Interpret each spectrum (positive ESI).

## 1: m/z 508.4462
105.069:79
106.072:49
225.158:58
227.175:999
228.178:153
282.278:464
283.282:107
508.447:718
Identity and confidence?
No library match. Candidate ion formulas, none certain: C30H58N3O3+ (70% of fragment height). Small ions: 105.069 C8H9+. Observed at 780 s.

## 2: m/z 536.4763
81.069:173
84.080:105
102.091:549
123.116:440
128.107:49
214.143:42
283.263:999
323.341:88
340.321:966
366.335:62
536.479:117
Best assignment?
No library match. Candidate ion formulas, none certain: C32H62N3O3+ (100% of fragment height). The first would be C32H61N3O3 as [M+H]+. Assuming C32H62N3O3+: main product ions: 366.335 C23H44NO2+, 340.321 C21H42NO2+, 323.341 C21H43N2+, 283.263 C18H35O2+, 214.143 C11H20NO3+, 128.107 C7H14NO+, 123.116 C9H15+, 102.091 C5H12NO+, 84.080 C5H10N+, 81.069 C6H9+. Observed at 841 s.

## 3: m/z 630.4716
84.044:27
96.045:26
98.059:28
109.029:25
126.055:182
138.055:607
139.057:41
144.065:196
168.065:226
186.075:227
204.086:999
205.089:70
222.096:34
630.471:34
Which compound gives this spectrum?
Tentative composition C38H64NO6+. Observed at 973 s.
Peaks: 630.471 C38H64NO6+ (precursor) | 204.086 C8H14NO5+ | 186.075 C8H12NO4+ | 168.065 C8H10NO3+ | 144.065 C6H10NO3+ | 138.055 C7H8NO2+ | 126.055 C6H8NO2+

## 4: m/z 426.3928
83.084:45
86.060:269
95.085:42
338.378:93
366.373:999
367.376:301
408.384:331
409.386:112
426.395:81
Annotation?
C26H52NO3+; most likely C26H51NO3 as [M+H]+. No structure assigned. Observed at 1114 s.
Possible structures for C26H51NO3 [M+H]+ (probability): CCCCCCCCCCCCCCCCCCCCCC(=O)C(CO)NC(C)=O (in silico) 12% | other 88%
Peaks: 426.395 C26H52NO3+ (precursor) | 408.384 C26H50NO2+ | 366.373 C24H48NO+ | 338.378 C23H48N+ | 95.085 C7H11+ | 86.060 C4H8NO+ | 83.084 C6H11+

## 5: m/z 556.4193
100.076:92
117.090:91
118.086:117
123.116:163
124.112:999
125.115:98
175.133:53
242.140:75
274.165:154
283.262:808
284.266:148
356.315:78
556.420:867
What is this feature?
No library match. Candidate ion formulas, none certain: C31H58NO7+ (81% of fragment height). Assuming C31H58NO7+: assigned ions: 356.315 C21H42NO3+, 283.262 C18H35O2+, 274.165 C13H24NO5+, 175.133 C9H19O3+, 124.112 C8H14N+, 123.116 C9H15+, 118.086 C5H12NO2+, 117.090 C6H13O2+, 100.076 C5H10NO+. Observed at 1116 s.

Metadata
Species: Burkholderia cenocepacia
MS platform: impact II
Medium: M9 minimal medium
Extract: ethyl acetate
Strain: K56-2
Genotype: hmgA mutant (pyomelanin-producing)
Method: positive mode, impact II
Project: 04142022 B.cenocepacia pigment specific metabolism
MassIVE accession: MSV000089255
